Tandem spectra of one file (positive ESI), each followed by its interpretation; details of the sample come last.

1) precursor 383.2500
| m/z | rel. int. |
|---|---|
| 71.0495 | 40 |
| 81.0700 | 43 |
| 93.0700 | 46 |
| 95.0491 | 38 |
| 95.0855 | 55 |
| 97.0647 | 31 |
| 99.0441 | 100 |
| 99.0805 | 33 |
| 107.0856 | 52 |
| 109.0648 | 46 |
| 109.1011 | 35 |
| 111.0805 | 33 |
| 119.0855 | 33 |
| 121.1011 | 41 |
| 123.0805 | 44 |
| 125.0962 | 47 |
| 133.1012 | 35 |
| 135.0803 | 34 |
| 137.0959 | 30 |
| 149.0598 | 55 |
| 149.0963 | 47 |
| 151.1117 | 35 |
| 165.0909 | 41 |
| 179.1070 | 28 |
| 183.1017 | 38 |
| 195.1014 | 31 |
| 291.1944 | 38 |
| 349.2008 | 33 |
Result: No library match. No confident formula. Small ions: 149.0963 C10H13O+, 133.1012 C10H13+, 121.1011 C9H13+, 119.0855 C9H11+, 109.1011 C8H13+, 107.0856 C8H11+, 95.0855 C7H11+, 93.0700 C7H9+, 81.0700 C6H9+, 71.0495 C4H7O+. Elutes at 3.2 min.

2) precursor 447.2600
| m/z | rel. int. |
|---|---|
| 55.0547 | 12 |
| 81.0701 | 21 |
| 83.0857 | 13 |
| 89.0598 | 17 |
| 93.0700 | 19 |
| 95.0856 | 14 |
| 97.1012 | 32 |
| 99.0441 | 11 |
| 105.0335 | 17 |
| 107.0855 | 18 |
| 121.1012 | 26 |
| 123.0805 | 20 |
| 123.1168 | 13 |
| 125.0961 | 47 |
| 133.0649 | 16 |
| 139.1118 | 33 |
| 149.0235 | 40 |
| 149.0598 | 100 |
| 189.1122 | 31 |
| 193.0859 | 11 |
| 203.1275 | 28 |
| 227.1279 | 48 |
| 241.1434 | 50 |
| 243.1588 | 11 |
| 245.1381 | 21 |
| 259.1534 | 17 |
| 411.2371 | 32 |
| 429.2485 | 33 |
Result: Tentative composition C22H39O9+. Elutes at 3.3 min.
Fragment ions: 429.2485 C22H37O8+ (loss of H2O) | 411.2371 C22H35O7+ (loss of 2 H2O) | 259.1534 C13H23O5+ | 245.1381 C12H21O5+ | 243.1588 C13H23O4+ | 241.1434 C13H21O4+ | 227.1279 C12H19O4+ | 203.1275 C10H19O4+ | 193.0859 C11H13O3+ | 189.1122 C9H17O4+ | 149.0598 C9H9O2+ | 149.0235 C8H5O3+ | 139.1118 C9H15O+ | 133.0649 C9H9O+ | 123.1168 C9H15+ | 121.1012 C9H13+ | 107.0855 C8H11+ | 105.0335 C7H5O+ | 99.0441 C5H7O2+ | 97.1012 C7H13+ | 95.0856 C7H11+ | 93.0700 C7H9+ | 89.0598 C4H9O2+ | 83.0857 C6H11+ | 81.0701 C6H9+ | 55.0547 C4H7+

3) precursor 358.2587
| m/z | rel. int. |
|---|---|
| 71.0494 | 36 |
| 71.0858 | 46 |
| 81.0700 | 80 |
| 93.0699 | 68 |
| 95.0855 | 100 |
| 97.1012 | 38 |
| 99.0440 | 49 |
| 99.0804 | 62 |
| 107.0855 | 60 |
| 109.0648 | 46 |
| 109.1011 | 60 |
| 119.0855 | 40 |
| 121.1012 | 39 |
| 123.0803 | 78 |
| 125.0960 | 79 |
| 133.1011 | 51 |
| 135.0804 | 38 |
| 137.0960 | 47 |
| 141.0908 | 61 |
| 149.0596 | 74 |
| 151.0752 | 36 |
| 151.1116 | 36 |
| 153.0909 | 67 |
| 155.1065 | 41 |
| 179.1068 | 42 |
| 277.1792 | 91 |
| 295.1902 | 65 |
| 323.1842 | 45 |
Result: Ion C19H36NO5+, likely [M+NH4]+ of C19H32O5; structure open. Estimated probability 0.85. Elutes at 3.3 min.
Fragment ions: 295.1902 C17H27O4+ (loss of C2H9NO) | 277.1792 C17H25O3+ (loss of C2H11NO2) | 179.1068 C11H15O2+ | 155.1065 C9H15O2+ | 153.0909 C9H13O2+ | 151.1116 C10H15O+ | 151.0752 C9H11O2+ | 149.0596 C9H9O2+ | 141.0908 C8H13O2+ | 137.0960 C9H13O+ | 135.0804 C9H11O+ | 133.1011 C10H13+ | 121.1012 C9H13+ | 119.0855 C9H11+ | 109.1011 C8H13+ | 109.0648 C7H9O+ | 107.0855 C8H11+ | 99.0804 C6H11O+ | 99.0440 C5H7O2+ | 97.1012 C7H13+ | 95.0855 C7H11+ | 93.0699 C7H9+ | 81.0700 C6H9+ | 71.0858 C5H11+ | 71.0494 C4H7O+

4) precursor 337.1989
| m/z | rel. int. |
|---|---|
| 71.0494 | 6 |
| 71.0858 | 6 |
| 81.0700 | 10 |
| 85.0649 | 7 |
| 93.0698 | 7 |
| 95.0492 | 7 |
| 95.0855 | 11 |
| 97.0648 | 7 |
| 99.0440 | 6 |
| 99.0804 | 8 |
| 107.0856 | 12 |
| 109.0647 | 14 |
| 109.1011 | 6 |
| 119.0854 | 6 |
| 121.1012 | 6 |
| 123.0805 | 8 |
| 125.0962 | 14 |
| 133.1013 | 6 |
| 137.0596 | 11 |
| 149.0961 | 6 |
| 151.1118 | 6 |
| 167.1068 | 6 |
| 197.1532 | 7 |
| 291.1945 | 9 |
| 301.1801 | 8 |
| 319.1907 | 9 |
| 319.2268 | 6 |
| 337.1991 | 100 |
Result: Ion formula C19H29O5+; adduct and structure open. A better scan would help confirm this. Estimated probability 0.92. Elutes at 3.3 min.
Fragment ions: 337.1991 C19H29O5+ (precursor) | 319.1907 C19H27O4+ (loss of H2O) | 301.1801 C19H25O3+ (loss of 2 H2O) | 291.1945 C18H27O3+ (loss of CH2O2) | 197.1532 C12H21O2+ | 167.1068 C10H15O2+ | 151.1118 C10H15O+ | 149.0961 C10H13O+ | 137.0596 C8H9O2+ | 133.1013 C10H13+ | 121.1012 C9H13+ | 119.0854 C9H11+ | 109.1011 C8H13+ | 109.0647 C7H9O+ | 107.0856 C8H11+ | 99.0804 C6H11O+ | 99.0440 C5H7O2+ | 97.0648 C6H9O+ | 95.0855 C7H11+ | 95.0492 C6H7O+ | 93.0698 C7H9+ | 85.0649 C5H9O+ | 81.0700 C6H9+ | 71.0858 C5H11+ | 71.0494 C4H7O+

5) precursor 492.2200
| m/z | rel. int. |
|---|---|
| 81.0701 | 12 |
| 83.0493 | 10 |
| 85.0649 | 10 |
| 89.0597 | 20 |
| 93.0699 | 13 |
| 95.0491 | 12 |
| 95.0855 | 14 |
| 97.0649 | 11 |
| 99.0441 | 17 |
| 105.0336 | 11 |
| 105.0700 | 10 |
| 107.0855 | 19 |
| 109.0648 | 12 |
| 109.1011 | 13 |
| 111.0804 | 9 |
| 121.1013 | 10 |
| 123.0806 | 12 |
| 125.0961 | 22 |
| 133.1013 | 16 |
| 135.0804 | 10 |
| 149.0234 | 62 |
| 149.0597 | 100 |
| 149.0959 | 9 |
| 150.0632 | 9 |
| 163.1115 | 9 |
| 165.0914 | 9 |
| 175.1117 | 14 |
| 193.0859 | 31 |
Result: Ion C25H34NO9+, likely [M+NH4]+ of C25H30O9; structure open. Estimated probability 0.77. Elutes at 3.3 min.
Candidates for C25H30O9 [M+NH4]+, with the chance of each: O=C(OCCOCCOCCOCCOCCOC(=O)c1ccccc1)C(=O)c1ccccc1: 25% | not listed: 75%
Fragment ions: 193.0859 C11H13O3+ | 175.1117 C12H15O+ | 165.0914 C10H13O2+ | 163.1115 C11H15O+ | 149.0959 C10H13O+ | 149.0597 C9H9O2+ | 149.0234 C8H5O3+ | 135.0804 C9H11O+ | 133.1013 C10H13+ | 121.1013 C9H13+ | 111.0804 C7H11O+ | 109.1011 C8H13+ | 109.0648 C7H9O+ | 107.0855 C8H11+ | 105.0700 C8H9+ | 105.0336 C7H5O+ | 99.0441 C5H7O2+ | 97.0649 C6H9O+ | 95.0855 C7H11+ | 95.0491 C6H7O+ | 93.0699 C7H9+ | 89.0597 C4H9O2+ | 85.0649 C5H9O+ | 83.0493 C5H7O+ | 81.0701 C6H9+

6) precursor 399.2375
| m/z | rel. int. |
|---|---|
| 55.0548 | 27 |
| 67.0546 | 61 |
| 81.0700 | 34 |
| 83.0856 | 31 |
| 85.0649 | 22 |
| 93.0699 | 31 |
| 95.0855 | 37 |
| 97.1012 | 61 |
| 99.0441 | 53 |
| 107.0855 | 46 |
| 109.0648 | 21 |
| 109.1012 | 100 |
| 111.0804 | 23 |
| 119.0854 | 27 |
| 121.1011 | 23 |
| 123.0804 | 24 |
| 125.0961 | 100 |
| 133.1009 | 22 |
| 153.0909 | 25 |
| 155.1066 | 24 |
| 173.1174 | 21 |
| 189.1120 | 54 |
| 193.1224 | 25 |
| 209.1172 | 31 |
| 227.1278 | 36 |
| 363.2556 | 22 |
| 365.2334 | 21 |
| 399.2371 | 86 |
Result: Tentative composition C21H35O7+. A better scan would help confirm this. Estimated probability 0.77. Elutes at 3.3 min.
Fragment ions: 399.2371 C21H35O7+ (precursor) | 227.1278 C12H19O4+ | 209.1172 C12H17O3+ | 193.1224 C12H17O2+ | 189.1120 C9H17O4+ | 173.1174 C9H17O3+ | 155.1066 C9H15O2+ | 153.0909 C9H13O2+ | 133.1009 C10H13+ | 121.1011 C9H13+ | 119.0854 C9H11+ | 111.0804 C7H11O+ | 109.1012 C8H13+ | 109.0648 C7H9O+ | 107.0855 C8H11+ | 99.0441 C5H7O2+ | 97.1012 C7H13+ | 95.0855 C7H11+ | 93.0699 C7H9+ | 85.0649 C5H9O+ | 83.0856 C6H11+ | 81.0700 C6H9+ | 67.0546 C5H7+ | 55.0548 C4H7+

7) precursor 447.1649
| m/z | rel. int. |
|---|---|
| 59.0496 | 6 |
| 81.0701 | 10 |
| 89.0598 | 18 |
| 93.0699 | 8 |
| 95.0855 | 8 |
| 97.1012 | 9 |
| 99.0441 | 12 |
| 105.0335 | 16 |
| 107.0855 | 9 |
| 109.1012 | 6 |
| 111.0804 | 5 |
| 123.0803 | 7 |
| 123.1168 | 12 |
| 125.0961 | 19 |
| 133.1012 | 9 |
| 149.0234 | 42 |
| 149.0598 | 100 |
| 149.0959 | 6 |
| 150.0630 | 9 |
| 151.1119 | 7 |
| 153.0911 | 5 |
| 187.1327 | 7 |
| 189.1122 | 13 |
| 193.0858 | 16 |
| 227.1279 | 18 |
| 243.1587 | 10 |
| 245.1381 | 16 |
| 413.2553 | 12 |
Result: Tentative composition C23H27O9+. Estimated probability 0.70. Elutes at 3.3 min.
Candidates for C23H26O9 [M+H]+, with the chance of each: O=C(OCCOCCOC(=O)c1ccccc1C(=O)OCCOCCO)c1ccccc1 (in silico): 9% | O=C(OCCOCCOCCOCCOC(=O)c1ccccc1C(=O)O)c1ccccc1 (in silico): 3% | not listed: 88%
Fragment ions: 245.1381 C12H21O5+ | 227.1279 C12H19O4+ | 193.0858 C11H13O3+ | 189.1122 C9H17O4+ | 187.1327 C10H19O3+ | 153.0911 C9H13O2+ | 151.1119 C10H15O+ | 149.0959 C10H13O+ | 149.0598 C9H9O2+ | 149.0234 C8H5O3+ | 133.1012 C10H13+ | 123.1168 C9H15+ | 111.0804 C7H11O+ | 109.1012 C8H13+ | 107.0855 C8H11+ | 105.0335 C7H5O+ | 99.0441 C5H7O2+ | 97.1012 C7H13+ | 95.0855 C7H11+ | 93.0699 C7H9+ | 89.0598 C4H9O2+ | 81.0701 C6H9+ | 59.0496 C3H7O+

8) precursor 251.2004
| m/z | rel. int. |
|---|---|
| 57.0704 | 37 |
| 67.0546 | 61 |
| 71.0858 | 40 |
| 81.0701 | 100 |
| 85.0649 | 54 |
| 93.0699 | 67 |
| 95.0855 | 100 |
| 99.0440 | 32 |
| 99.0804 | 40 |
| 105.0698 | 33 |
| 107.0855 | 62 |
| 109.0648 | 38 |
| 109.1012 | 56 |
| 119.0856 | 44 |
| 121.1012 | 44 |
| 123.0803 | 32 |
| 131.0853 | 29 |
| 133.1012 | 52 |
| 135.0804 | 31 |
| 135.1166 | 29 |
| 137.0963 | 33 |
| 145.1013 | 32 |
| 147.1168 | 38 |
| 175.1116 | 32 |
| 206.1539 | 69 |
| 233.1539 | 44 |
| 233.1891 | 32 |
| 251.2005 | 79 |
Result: Ion C16H27O2+, likely [M+H]+ of C16H26O2; structure open. A better scan would help confirm this. Estimated probability 0.78. Elutes at 3.3 min.
Fragment ions: 251.2005 C16H27O2+ (precursor) | 233.1891 C16H25O+ (loss of H2O) | 147.1168 C11H15+ | 137.0963 C9H13O+ | 135.1166 C10H15+ | 135.0804 C9H11O+ | 133.1012 C10H13+ | 131.0853 C10H11+ | 121.1012 C9H13+ | 119.0856 C9H11+ | 109.1012 C8H13+ | 109.0648 C7H9O+ | 107.0855 C8H11+ | 105.0698 C8H9+ | 99.0804 C6H11O+ | 99.0440 C5H7O2+ | 95.0855 C7H11+ | 93.0699 C7H9+ | 85.0649 C5H9O+ | 81.0701 C6H9+ | 71.0858 C5H11+ | 67.0546 C5H7+ | 57.0704 C4H9+

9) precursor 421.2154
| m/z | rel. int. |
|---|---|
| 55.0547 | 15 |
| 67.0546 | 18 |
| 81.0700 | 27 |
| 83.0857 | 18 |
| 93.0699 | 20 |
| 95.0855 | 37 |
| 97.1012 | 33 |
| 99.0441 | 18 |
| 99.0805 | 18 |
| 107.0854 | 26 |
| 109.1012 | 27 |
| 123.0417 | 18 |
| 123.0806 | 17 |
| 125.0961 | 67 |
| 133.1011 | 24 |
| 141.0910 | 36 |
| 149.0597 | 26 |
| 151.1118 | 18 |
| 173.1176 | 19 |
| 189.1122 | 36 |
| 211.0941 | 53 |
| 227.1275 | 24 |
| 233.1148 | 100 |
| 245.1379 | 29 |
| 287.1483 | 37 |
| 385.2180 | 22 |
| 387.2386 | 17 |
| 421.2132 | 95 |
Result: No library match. No confident formula. Small ions: 173.1176 C9H17O3+, 133.1011 C10H13+, 109.1012 C8H13+, 107.0854 C8H11+, 97.1012 C7H13+, 95.0855 C7H11+, 93.0699 C7H9+, 83.0857 C6H11+, 81.0700 C6H9+, 67.0546 C5H7+, 55.0547 C4H7+. Elutes at 3.3 min.

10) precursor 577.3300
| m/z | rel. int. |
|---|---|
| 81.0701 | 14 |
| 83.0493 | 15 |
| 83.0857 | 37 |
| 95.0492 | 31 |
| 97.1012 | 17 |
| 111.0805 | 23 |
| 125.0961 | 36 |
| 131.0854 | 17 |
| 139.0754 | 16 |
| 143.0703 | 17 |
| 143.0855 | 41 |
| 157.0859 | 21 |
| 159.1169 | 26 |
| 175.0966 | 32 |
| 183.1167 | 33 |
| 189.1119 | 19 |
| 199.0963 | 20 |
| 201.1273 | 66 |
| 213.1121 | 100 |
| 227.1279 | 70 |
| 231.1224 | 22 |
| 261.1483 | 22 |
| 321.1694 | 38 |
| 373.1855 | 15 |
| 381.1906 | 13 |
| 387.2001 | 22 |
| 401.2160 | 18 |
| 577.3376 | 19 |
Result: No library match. Candidate ion formulas, none certain: C31H49N2O6S+ (100% of fragment height). Small ions: 159.1169 C12H15+, 143.0855 C11H11+, 131.0854 C10H11+, 97.1012 C7H13+, 83.0857 C6H11+, 81.0701 C6H9+. Elutes at 3.3 min.

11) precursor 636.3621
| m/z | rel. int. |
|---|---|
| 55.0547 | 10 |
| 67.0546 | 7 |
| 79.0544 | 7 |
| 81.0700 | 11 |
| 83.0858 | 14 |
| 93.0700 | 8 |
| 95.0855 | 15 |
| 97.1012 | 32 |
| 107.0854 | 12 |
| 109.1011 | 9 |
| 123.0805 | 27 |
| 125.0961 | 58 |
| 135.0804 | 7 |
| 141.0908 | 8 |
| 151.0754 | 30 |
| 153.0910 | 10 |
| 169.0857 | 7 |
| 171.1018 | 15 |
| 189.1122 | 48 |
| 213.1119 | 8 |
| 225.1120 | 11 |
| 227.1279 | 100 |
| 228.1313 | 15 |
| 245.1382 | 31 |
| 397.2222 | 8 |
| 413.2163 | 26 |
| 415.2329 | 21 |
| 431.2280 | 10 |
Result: Tentative composition C30H54NO13+. Elutes at 3.3 min.
Fragment ions: 431.2280 C21H35O9+ | 415.2329 C21H35O8+ | 413.2163 C21H33O8+ | 397.2222 C21H33O7+ | 245.1382 C12H21O5+ | 227.1279 C12H19O4+ | 225.1120 C12H17O4+ | 213.1119 C11H17O4+ | 189.1122 C9H17O4+ | 171.1018 C9H15O3+ | 169.0857 C9H13O3+ | 153.0910 C9H13O2+ | 151.0754 C9H11O2+ | 141.0908 C8H13O2+ | 135.0804 C9H11O+ | 109.1011 C8H13+ | 107.0854 C8H11+ | 97.1012 C7H13+ | 95.0855 C7H11+ | 93.0700 C7H9+ | 83.0858 C6H11+ | 81.0700 C6H9+ | 79.0544 C6H7+ | 67.0546 C5H7+ | 55.0547 C4H7+

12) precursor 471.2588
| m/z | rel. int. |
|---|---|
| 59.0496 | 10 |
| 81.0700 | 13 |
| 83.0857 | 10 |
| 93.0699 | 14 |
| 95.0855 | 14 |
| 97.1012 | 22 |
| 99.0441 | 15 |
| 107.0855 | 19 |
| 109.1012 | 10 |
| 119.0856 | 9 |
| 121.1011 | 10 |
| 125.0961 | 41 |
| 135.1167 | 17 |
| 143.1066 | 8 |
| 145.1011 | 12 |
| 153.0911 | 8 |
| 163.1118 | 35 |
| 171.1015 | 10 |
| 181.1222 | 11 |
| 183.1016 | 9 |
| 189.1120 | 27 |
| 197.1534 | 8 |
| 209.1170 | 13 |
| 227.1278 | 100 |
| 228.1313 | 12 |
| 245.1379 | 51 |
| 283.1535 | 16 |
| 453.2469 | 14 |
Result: Ion C24H39O9+, likely [M+H]+ of C24H38O9; structure open. Estimated probability 0.83. Elutes at 3.3 min.
Fragment ions: 453.2469 C24H37O8+ (loss of H2O) | 283.1535 C15H23O5+ | 245.1379 C12H21O5+ | 227.1278 C12H19O4+ | 209.1170 C12H17O3+ | 197.1534 C12H21O2+ | 189.1120 C9H17O4+ | 183.1016 C10H15O3+ | 181.1222 C11H17O2+ | 171.1015 C9H15O3+ | 163.1118 C11H15O+ | 153.0911 C9H13O2+ | 145.1011 C11H13+ | 143.1066 C8H15O2+ | 135.1167 C10H15+ | 121.1011 C9H13+ | 119.0856 C9H11+ | 109.1012 C8H13+ | 107.0855 C8H11+ | 99.0441 C5H7O2+ | 97.1012 C7H13+ | 95.0855 C7H11+ | 93.0699 C7H9+ | 83.0857 C6H11+ | 81.0700 C6H9+ | 59.0496 C3H7O+

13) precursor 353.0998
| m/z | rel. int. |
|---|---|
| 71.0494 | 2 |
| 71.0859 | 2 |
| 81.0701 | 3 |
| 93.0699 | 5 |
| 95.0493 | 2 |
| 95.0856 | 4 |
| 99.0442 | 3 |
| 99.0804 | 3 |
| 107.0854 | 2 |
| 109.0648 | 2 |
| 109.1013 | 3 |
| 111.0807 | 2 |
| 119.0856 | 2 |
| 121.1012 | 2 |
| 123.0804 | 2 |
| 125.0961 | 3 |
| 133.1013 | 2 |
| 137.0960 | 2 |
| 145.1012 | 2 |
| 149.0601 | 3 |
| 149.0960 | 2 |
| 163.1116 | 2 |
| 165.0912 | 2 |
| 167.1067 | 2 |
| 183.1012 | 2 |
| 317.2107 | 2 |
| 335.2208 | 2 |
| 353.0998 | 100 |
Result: Ion C18H18NaO6+, likely [M+Na]+ of C18H18O6; structure open. A better scan would help confirm this. Estimated probability 0.72. Elutes at 3.3 min.
Fragment ions: 353.0998 C18H18NaO6+ (precursor) | 183.1012 C10H15O3+ | 167.1067 C10H15O2+ | 165.0912 C10H13O2+ | 163.1116 C11H15O+ | 149.0960 C10H13O+ | 149.0601 C9H9O2+ | 145.1012 C11H13+ | 137.0960 C9H13O+ | 133.1013 C10H13+ | 121.1012 C9H13+ | 119.0856 C9H11+ | 111.0807 C7H11O+ | 109.1013 C8H13+ | 109.0648 C7H9O+ | 107.0854 C8H11+ | 99.0804 C6H11O+ | 99.0442 C5H7O2+ | 95.0856 C7H11+ | 95.0493 C6H7O+ | 93.0699 C7H9+ | 81.0701 C6H9+ | 71.0859 C5H11+ | 71.0494 C4H7O+

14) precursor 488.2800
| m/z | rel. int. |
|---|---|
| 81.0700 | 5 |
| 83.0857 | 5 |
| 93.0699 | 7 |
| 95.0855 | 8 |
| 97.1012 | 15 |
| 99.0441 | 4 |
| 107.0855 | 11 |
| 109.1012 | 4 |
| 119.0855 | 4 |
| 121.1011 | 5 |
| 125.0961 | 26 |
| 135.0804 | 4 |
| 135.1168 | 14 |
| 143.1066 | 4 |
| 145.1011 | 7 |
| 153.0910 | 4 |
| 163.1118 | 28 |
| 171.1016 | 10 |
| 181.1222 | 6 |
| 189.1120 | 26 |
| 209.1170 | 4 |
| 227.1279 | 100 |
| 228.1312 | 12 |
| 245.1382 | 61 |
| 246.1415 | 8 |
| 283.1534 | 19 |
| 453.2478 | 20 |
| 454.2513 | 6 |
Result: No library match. No confident formula. Small ions: 145.1011 C11H13+, 135.1168 C10H15+, 107.0855 C8H11+, 97.1012 C7H13+, 95.0855 C7H11+, 93.0699 C7H9+, 83.0857 C6H11+, 81.0700 C6H9+. Elutes at 3.3 min.

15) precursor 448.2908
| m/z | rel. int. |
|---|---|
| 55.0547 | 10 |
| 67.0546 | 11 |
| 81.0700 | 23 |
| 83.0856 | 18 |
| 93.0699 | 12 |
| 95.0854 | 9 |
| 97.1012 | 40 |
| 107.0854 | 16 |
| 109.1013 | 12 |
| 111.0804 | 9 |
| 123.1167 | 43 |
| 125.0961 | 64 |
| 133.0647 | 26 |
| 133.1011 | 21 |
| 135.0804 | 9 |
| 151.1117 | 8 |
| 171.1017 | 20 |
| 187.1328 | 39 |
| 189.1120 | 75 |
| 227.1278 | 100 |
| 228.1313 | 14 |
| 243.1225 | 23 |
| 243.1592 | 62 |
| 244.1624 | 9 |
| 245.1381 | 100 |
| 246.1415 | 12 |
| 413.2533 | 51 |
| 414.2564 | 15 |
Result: Tentative composition C22H42NO8+. Elutes at 3.3 min.
Fragment ions: 413.2533 C22H37O7+ (loss of H2O + NH3) | 245.1381 C12H21O5+ | 243.1592 C13H23O4+ | 243.1225 C12H19O5+ | 227.1278 C12H19O4+ | 189.1120 C9H17O4+ | 187.1328 C10H19O3+ | 171.1017 C9H15O3+ | 151.1117 C10H15O+ | 135.0804 C9H11O+ | 133.1011 C10H13+ | 133.0647 C9H9O+ | 123.1167 C9H15+ | 111.0804 C7H11O+ | 109.1013 C8H13+ | 107.0854 C8H11+ | 97.1012 C7H13+ | 95.0854 C7H11+ | 93.0699 C7H9+ | 83.0856 C6H11+ | 81.0700 C6H9+ | 67.0546 C5H7+ | 55.0547 C4H7+

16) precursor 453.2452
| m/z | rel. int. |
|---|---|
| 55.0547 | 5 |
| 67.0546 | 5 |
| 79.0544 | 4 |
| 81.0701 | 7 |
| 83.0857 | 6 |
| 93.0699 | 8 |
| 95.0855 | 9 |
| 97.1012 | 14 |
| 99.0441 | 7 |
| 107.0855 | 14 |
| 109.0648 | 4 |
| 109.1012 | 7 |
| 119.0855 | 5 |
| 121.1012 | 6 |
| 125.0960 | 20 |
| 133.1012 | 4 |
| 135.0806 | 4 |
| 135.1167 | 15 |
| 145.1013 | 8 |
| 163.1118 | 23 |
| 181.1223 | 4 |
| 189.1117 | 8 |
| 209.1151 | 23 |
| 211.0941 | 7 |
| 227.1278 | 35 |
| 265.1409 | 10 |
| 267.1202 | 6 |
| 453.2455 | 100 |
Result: Tentative composition C24H37O8+. Another ion of the same compound would help confirm this. Estimated probability 0.76. Elutes at 3.3 min.
Fragment ions: 453.2455 C24H37O8+ (precursor) | 227.1278 C12H19O4+ | 189.1117 C9H17O4+ | 181.1223 C11H17O2+ | 163.1118 C11H15O+ | 145.1013 C11H13+ | 135.1167 C10H15+ | 135.0806 C9H11O+ | 133.1012 C10H13+ | 121.1012 C9H13+ | 119.0855 C9H11+ | 109.1012 C8H13+ | 109.0648 C7H9O+ | 107.0855 C8H11+ | 99.0441 C5H7O2+ | 97.1012 C7H13+ | 95.0855 C7H11+ | 93.0699 C7H9+ | 83.0857 C6H11+ | 81.0701 C6H9+ | 79.0544 C6H7+ | 67.0546 C5H7+ | 55.0547 C4H7+

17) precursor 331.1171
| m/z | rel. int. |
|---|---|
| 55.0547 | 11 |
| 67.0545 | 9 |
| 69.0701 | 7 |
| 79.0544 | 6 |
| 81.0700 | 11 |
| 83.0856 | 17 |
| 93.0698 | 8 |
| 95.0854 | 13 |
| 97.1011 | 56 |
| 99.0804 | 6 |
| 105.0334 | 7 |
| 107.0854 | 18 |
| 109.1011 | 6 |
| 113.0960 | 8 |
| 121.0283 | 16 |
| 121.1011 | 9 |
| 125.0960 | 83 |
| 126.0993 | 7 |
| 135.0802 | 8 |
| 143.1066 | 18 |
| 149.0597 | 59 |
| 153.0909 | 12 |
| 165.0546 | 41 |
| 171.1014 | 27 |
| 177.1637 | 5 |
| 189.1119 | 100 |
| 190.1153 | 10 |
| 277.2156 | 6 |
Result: Ion C18H19O6+, likely [M+H]+ of C18H18O6; structure open. Estimated probability 0.82. Elutes at 3.3 min.
Fragment ions: 165.0546 C9H9O3+ | 153.0909 C9H13O2+ | 149.0597 C9H9O2+ | 135.0802 C9H11O+ | 121.1011 C9H13+ | 121.0283 C7H5O2+ | 113.0960 C7H13O+ | 109.1011 C8H13+ | 107.0854 C8H11+ | 105.0334 C7H5O+ | 99.0804 C6H11O+ | 97.1011 C7H13+ | 95.0854 C7H11+ | 93.0698 C7H9+ | 83.0856 C6H11+ | 81.0700 C6H9+ | 79.0544 C6H7+ | 69.0701 C5H9+ | 67.0545 C5H7+ | 55.0547 C4H7+

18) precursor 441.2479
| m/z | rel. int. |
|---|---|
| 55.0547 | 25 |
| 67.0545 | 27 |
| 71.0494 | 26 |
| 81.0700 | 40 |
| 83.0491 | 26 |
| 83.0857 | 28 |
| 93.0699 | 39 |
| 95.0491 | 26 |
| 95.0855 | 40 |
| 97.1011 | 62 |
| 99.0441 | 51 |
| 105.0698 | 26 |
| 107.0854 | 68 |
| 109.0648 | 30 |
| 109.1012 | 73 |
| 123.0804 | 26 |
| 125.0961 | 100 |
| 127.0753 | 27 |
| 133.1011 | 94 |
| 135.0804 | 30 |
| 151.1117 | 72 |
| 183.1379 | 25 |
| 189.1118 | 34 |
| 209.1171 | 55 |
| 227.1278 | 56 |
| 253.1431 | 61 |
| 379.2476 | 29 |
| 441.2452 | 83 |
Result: Tentative composition C23H37O8+. Estimated probability 0.56. Elutes at 3.3 min.
Fragment ions: 441.2452 C23H37O8+ (precursor) | 379.2476 C22H35O5+ (loss of CH2O3) | 253.1431 C14H21O4+ | 227.1278 C12H19O4+ | 209.1171 C12H17O3+ | 189.1118 C9H17O4+ | 183.1379 C11H19O2+ | 151.1117 C10H15O+ | 135.0804 C9H11O+ | 133.1011 C10H13+ | 127.0753 C7H11O2+ | 109.1012 C8H13+ | 109.0648 C7H9O+ | 107.0854 C8H11+ | 105.0698 C8H9+ | 99.0441 C5H7O2+ | 97.1011 C7H13+ | 95.0855 C7H11+ | 95.0491 C6H7O+ | 93.0699 C7H9+ | 83.0857 C6H11+ | 83.0491 C5H7O+ | 81.0700 C6H9+ | 71.0494 C4H7O+ | 67.0545 C5H7+ | 55.0547 C4H7+

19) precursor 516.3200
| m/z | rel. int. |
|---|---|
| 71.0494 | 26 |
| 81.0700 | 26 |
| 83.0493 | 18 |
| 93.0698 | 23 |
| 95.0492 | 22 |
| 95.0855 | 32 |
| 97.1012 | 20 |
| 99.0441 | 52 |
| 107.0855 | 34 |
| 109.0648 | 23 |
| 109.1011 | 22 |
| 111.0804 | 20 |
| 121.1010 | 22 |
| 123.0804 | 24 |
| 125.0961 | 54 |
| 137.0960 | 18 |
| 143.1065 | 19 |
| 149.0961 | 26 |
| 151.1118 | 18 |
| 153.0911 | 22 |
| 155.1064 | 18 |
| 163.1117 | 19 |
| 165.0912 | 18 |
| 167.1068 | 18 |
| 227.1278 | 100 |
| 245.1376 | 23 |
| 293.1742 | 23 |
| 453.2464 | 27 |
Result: Tentative composition C26H46NO9+. Estimated probability 0.51. Elutes at 3.3 min.
Candidates for C26H42O9 [M+NH4]+, with the chance of each: Pseudomonic acid D, CC(=CC(=O)OCCCCC=CCCC(=O)O)CC1OCC(CC2OC2C(C)C(C)O)C(O)C1O: 43% | not listed: 57%
Fragment ions: 453.2464 C24H37O8+ (loss of C2H9NO) | 293.1742 C17H25O4+ | 245.1376 C12H21O5+ | 227.1278 C12H19O4+ | 167.1068 C10H15O2+ | 165.0912 C10H13O2+ | 163.1117 C11H15O+ | 155.1064 C9H15O2+ | 153.0911 C9H13O2+ | 151.1118 C10H15O+ | 149.0961 C10H13O+ | 143.1065 C8H15O2+ | 137.0960 C9H13O+ | 121.1010 C9H13+ | 111.0804 C7H11O+ | 109.1011 C8H13+ | 109.0648 C7H9O+ | 107.0855 C8H11+ | 99.0441 C5H7O2+ | 97.1012 C7H13+ | 95.0855 C7H11+ | 95.0492 C6H7O+ | 93.0698 C7H9+ | 83.0493 C5H7O+ | 81.0700 C6H9+ | 71.0494 C4H7O+

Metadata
Species: Homo sapiens
Mass spectrometer: Q Exactive
Study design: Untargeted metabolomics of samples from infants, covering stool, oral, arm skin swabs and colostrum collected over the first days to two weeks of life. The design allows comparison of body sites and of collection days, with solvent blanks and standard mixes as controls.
Sample metadata: time: day 3; material: arm skin swab; method: C18 reverse phase, positive ESI, Q Exactive; extract: ethanol-water (9:1)
Tags: SEED, untargeted metabolomics, fecal
Accession: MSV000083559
